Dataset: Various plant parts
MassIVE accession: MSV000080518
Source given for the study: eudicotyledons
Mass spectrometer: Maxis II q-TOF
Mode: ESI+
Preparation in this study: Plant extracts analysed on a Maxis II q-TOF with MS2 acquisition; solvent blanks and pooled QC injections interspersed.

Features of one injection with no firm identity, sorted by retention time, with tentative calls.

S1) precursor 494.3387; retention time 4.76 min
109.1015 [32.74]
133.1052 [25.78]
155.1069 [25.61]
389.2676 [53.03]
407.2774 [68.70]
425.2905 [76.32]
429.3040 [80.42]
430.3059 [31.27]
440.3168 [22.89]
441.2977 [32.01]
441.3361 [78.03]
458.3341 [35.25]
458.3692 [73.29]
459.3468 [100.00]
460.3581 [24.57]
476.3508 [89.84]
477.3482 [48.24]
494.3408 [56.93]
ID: By mass alone: 109.1015 C8H13+.

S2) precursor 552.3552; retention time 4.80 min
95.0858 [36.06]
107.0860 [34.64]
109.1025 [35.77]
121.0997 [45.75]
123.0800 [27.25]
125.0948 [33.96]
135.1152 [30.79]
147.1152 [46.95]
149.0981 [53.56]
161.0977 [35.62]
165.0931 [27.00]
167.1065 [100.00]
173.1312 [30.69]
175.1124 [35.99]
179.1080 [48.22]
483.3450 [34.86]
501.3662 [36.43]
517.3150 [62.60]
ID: Tentative composition C30H50NO8+.

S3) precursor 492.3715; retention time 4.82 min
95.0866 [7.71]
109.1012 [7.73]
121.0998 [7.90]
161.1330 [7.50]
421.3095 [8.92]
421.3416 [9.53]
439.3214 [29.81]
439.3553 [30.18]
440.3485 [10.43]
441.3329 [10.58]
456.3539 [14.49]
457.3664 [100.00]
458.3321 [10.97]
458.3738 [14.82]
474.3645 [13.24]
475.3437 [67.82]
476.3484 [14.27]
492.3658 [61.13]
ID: Neutral losses: NH3 to 475.3437. By mass alone: 109.1012 C8H13+, 95.0866 C7H11+. Tentative formulas, best first: C28H51N3O2P+ (score 0.11, explains 66%).

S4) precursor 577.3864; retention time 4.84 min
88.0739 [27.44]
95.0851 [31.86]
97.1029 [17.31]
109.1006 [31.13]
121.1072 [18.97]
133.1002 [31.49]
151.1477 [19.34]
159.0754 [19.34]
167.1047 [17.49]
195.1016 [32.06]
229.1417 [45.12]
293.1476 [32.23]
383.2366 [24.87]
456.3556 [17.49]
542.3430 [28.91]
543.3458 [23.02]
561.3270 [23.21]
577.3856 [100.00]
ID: Composition C32H53N2O7+; not identified further. This ion alone may not settle the call.

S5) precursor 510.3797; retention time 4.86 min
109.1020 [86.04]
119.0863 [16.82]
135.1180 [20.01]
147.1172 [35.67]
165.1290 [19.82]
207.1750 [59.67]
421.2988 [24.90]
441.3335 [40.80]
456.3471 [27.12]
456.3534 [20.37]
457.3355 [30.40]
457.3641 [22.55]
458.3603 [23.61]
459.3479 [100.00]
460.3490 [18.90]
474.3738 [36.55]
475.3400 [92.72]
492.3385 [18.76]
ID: Tentative composition C29H52NO6+.

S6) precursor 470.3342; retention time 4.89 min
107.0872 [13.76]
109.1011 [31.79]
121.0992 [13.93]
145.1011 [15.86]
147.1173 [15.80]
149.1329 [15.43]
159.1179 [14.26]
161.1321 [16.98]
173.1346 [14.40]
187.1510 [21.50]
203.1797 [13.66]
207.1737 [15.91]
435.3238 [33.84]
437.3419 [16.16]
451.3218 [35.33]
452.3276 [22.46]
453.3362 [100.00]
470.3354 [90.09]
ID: By mass alone: 145.1011 C11H13+, 109.1011 C8H13+.

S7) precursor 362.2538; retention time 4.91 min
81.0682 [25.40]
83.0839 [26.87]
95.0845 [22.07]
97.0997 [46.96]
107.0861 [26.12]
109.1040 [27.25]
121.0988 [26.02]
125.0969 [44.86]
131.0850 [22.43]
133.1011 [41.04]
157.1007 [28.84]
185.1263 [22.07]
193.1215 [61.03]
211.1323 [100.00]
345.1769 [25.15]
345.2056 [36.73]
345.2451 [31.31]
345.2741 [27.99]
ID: By mass alone: 125.0969 C8H13O+, 107.0861 C8H11+.

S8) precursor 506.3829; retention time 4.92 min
107.0862 [8.93] = C8H11+
109.1012 [16.83] = C8H13+
121.1012 [11.66]
207.1733 [9.81]
361.2733 [11.67] = C23H37O3+
399.2898 [16.67]
425.3429 [19.37] = C29H45O2+ (loss of CH7NO3)
435.3258 [12.74] = C30H43O2+ (loss of H9NO3)
437.3421 [17.82]
453.3369 [63.09] = C30H45O3+ (loss of 2 H2O + NH3)
454.3410 [16.30]
455.3522 [23.35]
470.3348 [8.66]
471.3483 [100.00] = C30H47O4+ (loss of H2O + NH3)
472.3524 [19.26]
487.3412 [8.18]
488.3483 [23.68] = C30H48O5+•
489.3563 [49.71] = C30H49O5+ (loss of NH3)
ID: Tentative composition C30H52NO5+.
